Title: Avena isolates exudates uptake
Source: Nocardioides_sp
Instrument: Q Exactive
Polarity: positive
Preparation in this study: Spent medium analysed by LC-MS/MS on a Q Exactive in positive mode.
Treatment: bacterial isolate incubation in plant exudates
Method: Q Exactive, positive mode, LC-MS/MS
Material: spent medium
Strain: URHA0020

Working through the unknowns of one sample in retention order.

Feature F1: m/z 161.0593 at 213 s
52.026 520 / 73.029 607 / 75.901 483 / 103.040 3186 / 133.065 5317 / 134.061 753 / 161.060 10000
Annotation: By mass alone: 73.029 C3H5O2+. No formula scored well. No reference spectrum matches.

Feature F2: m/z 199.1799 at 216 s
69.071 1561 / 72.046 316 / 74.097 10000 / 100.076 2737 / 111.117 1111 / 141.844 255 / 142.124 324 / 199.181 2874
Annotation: By mass alone: 111.117 C8H15+, 100.076 C5H10NO+, 74.097 C4H12N+, 69.071 C5H9+. No formula scored well. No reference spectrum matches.

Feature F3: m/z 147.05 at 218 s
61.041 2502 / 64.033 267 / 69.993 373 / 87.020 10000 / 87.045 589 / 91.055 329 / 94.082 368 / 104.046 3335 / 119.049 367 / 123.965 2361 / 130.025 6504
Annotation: By mass alone: 87.045 C4H7O2+. No formula scored well. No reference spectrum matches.

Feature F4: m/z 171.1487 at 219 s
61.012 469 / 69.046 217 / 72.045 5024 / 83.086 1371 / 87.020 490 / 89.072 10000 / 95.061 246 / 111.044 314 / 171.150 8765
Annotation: By mass alone: 89.072 C3H9N2O+, 83.086 C6H11+, 72.045 C3H6NO+. No formula scored well. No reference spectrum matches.

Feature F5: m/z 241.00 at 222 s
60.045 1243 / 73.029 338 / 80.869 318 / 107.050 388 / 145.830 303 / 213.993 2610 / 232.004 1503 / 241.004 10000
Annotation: No formula scored well. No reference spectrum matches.

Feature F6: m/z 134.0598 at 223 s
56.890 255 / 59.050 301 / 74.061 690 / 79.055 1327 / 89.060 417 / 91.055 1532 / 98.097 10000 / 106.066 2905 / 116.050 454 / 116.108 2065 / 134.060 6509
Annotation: By mass alone: 106.066 C7H8N+, 91.055 C7H7+, 79.055 C6H7+. No formula scored well. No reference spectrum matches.

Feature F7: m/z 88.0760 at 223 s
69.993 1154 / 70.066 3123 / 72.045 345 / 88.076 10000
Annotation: By mass alone: 72.045 C3H6NO+, 70.066 C4H8N+. No formula scored well. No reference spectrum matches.

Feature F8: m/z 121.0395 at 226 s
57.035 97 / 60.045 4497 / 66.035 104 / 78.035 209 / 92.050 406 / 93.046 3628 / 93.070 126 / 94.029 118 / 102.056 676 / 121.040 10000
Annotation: By mass alone: 93.046 C5H5N2+, 60.045 C2H6NO+. No formula scored well. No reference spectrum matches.

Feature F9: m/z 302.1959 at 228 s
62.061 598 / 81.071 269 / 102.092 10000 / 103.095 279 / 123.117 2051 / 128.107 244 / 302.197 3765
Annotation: By mass alone: 123.117 C9H15+, 102.092 C5H12NO+, 62.061 C2H8NO+. No formula scored well. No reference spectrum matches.

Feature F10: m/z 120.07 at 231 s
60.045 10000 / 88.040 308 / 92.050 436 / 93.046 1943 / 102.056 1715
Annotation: No formula scored well. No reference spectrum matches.

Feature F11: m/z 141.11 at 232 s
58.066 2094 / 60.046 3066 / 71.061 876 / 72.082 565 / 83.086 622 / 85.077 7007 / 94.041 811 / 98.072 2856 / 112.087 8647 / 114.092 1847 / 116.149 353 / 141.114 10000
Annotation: By mass alone: 72.082 C4H10N+. No formula scored well. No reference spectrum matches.

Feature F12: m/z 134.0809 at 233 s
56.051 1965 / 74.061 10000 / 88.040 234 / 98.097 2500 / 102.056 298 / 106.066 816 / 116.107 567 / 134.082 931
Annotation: By mass alone: 74.061 C3H8NO+, 56.051 C3H6N+. No formula scored well. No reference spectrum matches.

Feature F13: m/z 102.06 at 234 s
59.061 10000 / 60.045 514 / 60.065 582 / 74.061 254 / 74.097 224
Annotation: No formula scored well. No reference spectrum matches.

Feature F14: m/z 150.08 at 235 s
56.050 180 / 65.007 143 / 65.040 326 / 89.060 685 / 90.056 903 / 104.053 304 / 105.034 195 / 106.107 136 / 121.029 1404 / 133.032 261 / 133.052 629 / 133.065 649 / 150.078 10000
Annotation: By mass alone: 56.050 C3H6N+. No formula scored well. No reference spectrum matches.

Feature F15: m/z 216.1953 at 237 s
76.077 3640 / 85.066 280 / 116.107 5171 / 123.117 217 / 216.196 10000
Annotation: By mass alone: 85.066 C5H9O+, 76.077 C3H10NO+. No formula scored well. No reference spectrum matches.

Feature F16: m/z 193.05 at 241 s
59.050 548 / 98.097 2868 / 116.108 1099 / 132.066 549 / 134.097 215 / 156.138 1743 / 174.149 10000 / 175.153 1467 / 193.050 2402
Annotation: By mass alone: 132.066 C5H10NO3+, 59.050 C3H7O+. No formula scored well. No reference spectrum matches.

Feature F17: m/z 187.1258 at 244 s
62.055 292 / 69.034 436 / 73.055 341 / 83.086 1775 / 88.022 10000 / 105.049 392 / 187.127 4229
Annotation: By mass alone: 83.086 C6H11+. No formula scored well. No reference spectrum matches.

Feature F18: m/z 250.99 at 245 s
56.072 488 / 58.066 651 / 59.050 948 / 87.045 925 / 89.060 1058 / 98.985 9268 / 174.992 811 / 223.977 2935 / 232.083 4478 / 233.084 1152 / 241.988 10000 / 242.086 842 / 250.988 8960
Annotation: Reads as inorganic or metal-containing ion. This scan alone may not settle the call. (p = 0.77)

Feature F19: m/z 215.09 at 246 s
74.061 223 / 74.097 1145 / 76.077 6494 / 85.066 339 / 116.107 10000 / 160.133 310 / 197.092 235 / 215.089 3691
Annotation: By mass alone: 76.077 C3H10NO+. No formula scored well. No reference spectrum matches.

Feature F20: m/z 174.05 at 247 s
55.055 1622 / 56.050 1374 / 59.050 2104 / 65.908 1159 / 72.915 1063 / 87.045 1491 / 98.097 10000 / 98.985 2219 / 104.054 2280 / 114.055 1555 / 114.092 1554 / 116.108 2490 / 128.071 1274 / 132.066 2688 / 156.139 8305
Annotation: No formula scored well. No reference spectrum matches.

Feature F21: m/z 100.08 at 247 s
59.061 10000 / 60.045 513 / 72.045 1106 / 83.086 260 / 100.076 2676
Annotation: No formula scored well. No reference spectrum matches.

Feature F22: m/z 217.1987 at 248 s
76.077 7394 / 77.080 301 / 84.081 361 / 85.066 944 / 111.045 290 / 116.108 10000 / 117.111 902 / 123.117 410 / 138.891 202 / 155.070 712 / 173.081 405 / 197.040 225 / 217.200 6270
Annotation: Ion C12H26NO2+, likely [M+H]+ of C12H25NO2; structure open. What was isolated is the M+1 isotope of that ion. (p = 0.93)
